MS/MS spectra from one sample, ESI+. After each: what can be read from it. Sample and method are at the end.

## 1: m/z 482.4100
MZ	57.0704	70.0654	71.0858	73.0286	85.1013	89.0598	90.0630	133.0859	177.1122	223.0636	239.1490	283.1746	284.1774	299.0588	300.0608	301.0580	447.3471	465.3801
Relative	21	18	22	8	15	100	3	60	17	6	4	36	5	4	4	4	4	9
Low-mass fragments fit 89.0598 C4H9O2+, 85.1013 C6H13+, 73.0286 C3H5O2+, 71.0858 C5H11+, 70.0654 C4H8N+, 57.0704 C4H9+. RT 5.5 min.

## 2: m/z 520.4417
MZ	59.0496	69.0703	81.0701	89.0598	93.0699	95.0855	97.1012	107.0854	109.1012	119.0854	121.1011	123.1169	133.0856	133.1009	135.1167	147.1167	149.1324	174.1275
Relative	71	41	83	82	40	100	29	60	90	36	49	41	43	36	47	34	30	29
Low-mass fragments fit 174.1275 C12H16N+, 149.1324 C11H17+, 147.1167 C11H15+, 135.1167 C10H15+, 133.1009 C10H13+, 123.1169 C9H15+, 121.1011 C9H13+, 119.0854 C9H11+, 109.1012 C8H13+, 107.0854 C8H11+, 97.1012 C7H13+, 95.0855 C7H11+, 93.0699 C7H9+, 89.0598 C4H9O2+, 81.0701 C6H9+, 69.0703 C5H9+, 59.0496 C3H7O+. RT 5.5 min.

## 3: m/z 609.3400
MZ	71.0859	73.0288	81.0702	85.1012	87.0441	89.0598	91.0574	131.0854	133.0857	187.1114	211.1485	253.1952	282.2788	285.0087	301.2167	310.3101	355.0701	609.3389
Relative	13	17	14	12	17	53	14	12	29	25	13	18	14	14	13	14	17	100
label	C5H11+	C3H5O2+	C6H9+	C6H13+	C4H7O2+	-	-	C10H11+	-	C13H15O+	C16H19+	C19H25+	-	-	C20H29O2+	-	-	C34H50NaO8+ (precursor)
[M+Na]+ of C34H50O8, probably Cc1cc(CCC(=O)OCCOCCOCCOC(=O)CCc2cc(C)c(O)c(C(C)(C)C)c2)cc(C(C)(C)C)c1O. Another ion of the same compound would help confirm this. Estimated probability 0.78. RT 5.5 min.

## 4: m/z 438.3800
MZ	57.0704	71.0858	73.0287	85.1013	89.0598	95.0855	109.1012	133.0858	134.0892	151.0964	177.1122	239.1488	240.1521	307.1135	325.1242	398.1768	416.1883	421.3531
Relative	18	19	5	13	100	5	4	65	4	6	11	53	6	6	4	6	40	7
label	C4H9+	C5H11+	C3H5O2+	C6H13+	-	C7H11+	C8H13+	-	-	C6H15O4+	-	C10H23O6+	-	-	-	-	-	C23H49O6+ (loss of NH3)
Likely formula C23H48O6 ([M+NH4]+, ion C23H52NO6+). Estimated probability 0.86. RT 5.5 min.
Chance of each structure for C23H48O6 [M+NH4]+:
- 2-[2-[2-[2-(2-tridecoxyethoxy)ethoxy]ethoxy]ethoxy]ethanol, CCCCCCCCCCCCCOCCOCCOCCOCCOCCO: 13%
- CCCCCCCCCCCC(C)OCCOCCOCCOCCOCCO (in silico): 8%
- CCCCCCCC(CCCCC)OCCOCCOCCOCCOCCO: 3%
- other: 76%

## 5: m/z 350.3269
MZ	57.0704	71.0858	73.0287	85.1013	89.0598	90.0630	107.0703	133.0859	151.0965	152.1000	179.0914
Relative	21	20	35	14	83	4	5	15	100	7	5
label	C4H9+	C5H11+	C3H5O2+	C6H13+	-	-	C4H11O3+	-	C6H15O4+	-	-
[M+NH4]+ of C19H40O4; a weak lead is 2-[2-(2-tridecoxyethoxy)ethoxy]ethanol, CCCCCCCCCCCCCOCCOCCOCCO or something close to it. Estimated probability 0.64. RT 5.6 min.
Chance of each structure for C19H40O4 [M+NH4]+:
- 2-[2-(2-tridecoxyethoxy)ethoxy]ethanol, CCCCCCCCCCCCCOCCOCCOCCO: 64%
- 2-[2-[2-(11-methyldodecoxy)ethoxy]ethoxy]ethanol, CC(C)CCCCCCCCCCOCCOCCOCCO: 3%
- other: 33%

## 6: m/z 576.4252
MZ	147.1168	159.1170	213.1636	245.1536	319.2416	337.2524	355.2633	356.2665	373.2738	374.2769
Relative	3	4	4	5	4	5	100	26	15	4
label	-	-	C16H21+	C16H21O2+	-	-	C24H35O2+	-	C24H37O3+	-
Tentative composition C34H58NO6+. Estimated probability 0.57. RT 5.6 min.

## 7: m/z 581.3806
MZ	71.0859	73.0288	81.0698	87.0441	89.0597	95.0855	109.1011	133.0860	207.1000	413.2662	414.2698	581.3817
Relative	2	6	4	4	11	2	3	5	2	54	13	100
Low-mass fragments fit 109.1011 C8H13+, 89.0597 C4H9O2+, 87.0441 C4H7O2+, 81.0698 C6H9+, 73.0288 C3H5O2+. Candidate ion formulas, none certain: C31H53N2O8+, score 0.09. RT 5.6 min.

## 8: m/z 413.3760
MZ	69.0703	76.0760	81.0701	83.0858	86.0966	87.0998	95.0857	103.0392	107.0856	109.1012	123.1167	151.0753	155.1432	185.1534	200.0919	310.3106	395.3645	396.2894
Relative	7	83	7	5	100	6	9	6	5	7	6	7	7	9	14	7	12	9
Mass differences fit H2O to 395.3645. Candidate ion formulas, none certain: C24H49N2O3+, score 0.52. If right, neutral C24H48N2O3, [M+H]+. If C24H49N2O3+: main product ions: 395.3645 C24H47N2O2+, 310.3106 C20H40NO+, 185.1534 C11H21O2+, 155.1432 C10H19O+, 151.0753 C9H11O2+, 123.1167 C9H15+, 109.1012 C8H13+, 107.0856 C8H11+, 103.0392 C4H7O3+, 95.0857 C7H11+, 86.0966 C5H12N+, 83.0858 C6H11+, 81.0701 C6H9+, 76.0760 C3H10NO+, 69.0703 C5H9+. RT 5.6 min.

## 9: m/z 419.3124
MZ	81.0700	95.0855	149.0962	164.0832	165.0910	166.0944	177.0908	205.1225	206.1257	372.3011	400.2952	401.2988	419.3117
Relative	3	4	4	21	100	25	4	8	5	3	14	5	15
label	-	-	-	C10H12O2+•	C10H13O2+	-	-	C13H17O2+	-	-	C26H40O3+•	-	C26H43O4+ (precursor)
Likely formula C26H42O4 ([M+H]+, ion C26H43O4+). Estimated probability 0.73. RT 5.6 min.
Chance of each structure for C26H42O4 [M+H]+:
- 11'-Carboxy-alpha-chromanol, Cc1c(C)c2c(c(C)c1O)CCC(C)(CCCC(C)CCCC(C)CCC(=O)O)O2: 50%
- CCCCCCOCCCCCCC(=O)C1(C)CCc2c(C)c(O)c(C)c(C)c2O1: 3%
- other: 47%

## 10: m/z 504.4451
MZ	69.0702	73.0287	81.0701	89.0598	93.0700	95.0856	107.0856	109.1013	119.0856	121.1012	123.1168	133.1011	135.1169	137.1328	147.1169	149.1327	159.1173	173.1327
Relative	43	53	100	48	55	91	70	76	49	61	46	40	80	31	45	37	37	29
label	C5H9+	C3H5O2+	C6H9+	-	C7H9+	C7H11+	C8H11+	C8H13+	C9H11+	C9H13+	C9H15+	C10H13+	C10H15+	C10H17+	C11H15+	C11H17+	C12H15+	C13H17+
Likely formula C32H54O3 ([M+NH4]+, ion C32H58NO3+). Estimated probability 0.79. RT 5.6 min.

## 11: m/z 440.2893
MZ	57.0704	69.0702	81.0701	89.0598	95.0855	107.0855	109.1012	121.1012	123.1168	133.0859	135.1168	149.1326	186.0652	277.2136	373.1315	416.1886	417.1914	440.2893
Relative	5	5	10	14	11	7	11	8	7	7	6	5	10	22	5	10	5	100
Low-mass fragments fit 149.1326 C11H17+, 135.1168 C10H15+, 123.1168 C9H15+, 121.1012 C9H13+, 109.1012 C8H13+, 107.0855 C8H11+, 95.0855 C7H11+, 89.0598 C4H9O2+, 81.0701 C6H9+, 69.0702 C5H9+, 57.0704 C4H9+. RT 5.6 min.

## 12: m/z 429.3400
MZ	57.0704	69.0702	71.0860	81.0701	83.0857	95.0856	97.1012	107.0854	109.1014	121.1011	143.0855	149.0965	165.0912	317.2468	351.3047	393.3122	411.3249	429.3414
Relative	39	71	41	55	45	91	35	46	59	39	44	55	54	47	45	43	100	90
Low-mass fragments fit 149.0965 C10H13O+, 143.0855 C11H11+, 121.1011 C9H13+, 109.1014 C8H13+, 107.0854 C8H11+, 97.1012 C7H13+, 95.0856 C7H11+, 83.0857 C6H11+, 81.0701 C6H9+, 71.0860 C5H11+, 69.0702 C5H9+, 57.0704 C4H9+. RT 5.6 min.

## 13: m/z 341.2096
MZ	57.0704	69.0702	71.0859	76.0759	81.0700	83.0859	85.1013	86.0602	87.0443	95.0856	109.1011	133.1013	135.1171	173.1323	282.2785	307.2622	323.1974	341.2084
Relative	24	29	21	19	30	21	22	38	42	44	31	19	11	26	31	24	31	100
label	C4H9+	C5H9+	C5H11+	-	C6H9+	C6H11+	C6H13+	-	C4H7O2+	C7H11+	C8H13+	C10H13+	C10H15+	C13H17+	-	-	-	C22H29O3+ (precursor)
Tentative composition C22H29O3+. Estimated probability 0.72. RT 5.6 min.

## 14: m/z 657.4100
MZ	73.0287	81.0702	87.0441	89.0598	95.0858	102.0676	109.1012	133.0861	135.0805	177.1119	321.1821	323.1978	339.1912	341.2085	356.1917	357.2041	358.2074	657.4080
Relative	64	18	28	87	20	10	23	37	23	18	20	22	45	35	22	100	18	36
label	C3H5O2+	C6H9+	C4H7O2+	-	C7H11+	-	C8H13+	-	C9H11O+	-	C20H26NaO2+	C20H28NaO2+	C20H28NaO3+	C20H30NaO3+	-	-	-	C40H58NaO6+ (precursor)
Tentative composition C40H58NaO6+. Another ion of the same compound would help confirm this. Estimated probability 0.57. RT 5.6 min.

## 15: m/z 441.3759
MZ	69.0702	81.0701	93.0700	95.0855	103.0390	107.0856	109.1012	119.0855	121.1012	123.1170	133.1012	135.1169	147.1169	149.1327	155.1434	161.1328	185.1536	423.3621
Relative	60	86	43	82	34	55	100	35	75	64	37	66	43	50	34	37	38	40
label	C5H9+	C6H9+	C7H9+	C7H11+	-	C8H11+	C8H13+	C9H11+	C9H13+	C9H15+	C10H13+	C10H15+	C11H15+	C11H17+	C10H19O+	C12H17+	C11H21O2+	C30H47O+ (loss of H2O)
Tentative composition C30H49O2+. A better scan would help confirm this. Estimated probability 0.87. RT 5.6 min.
Chance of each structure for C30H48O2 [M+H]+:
- allobetulone, CC1(C)CCC23CCC4(C)C(CCC5C6(C)CCC(=O)C(C)(C)C6CCC54C)C2C1OC3: 6%
- Betulinaldehyde, C=C(C)C1CCC2(C=O)CCC3(C)C(CCC4C5(C)CCC(O)C(C)(C)C5CCC43C)C12: 4%
- CC1(C)CCC23CCC4(C)C(CCC5C6(C)C(=O)CCC(C)(C)C6CCC54C)C2C1OC3: 3%
- C=C(C=O)C1CCC2(C)CCC3(C)C(CCC4C5(C)CCC(O)C(C)(C)C5CCC43C)C12: 3%
- other: 84%

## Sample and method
Species: Rattus norvegicus
MS platform: Q Exactive
Study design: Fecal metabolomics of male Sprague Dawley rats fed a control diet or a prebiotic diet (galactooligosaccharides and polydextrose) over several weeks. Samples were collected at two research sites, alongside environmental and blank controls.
Material: feces
Dataset: ONR RatStudy
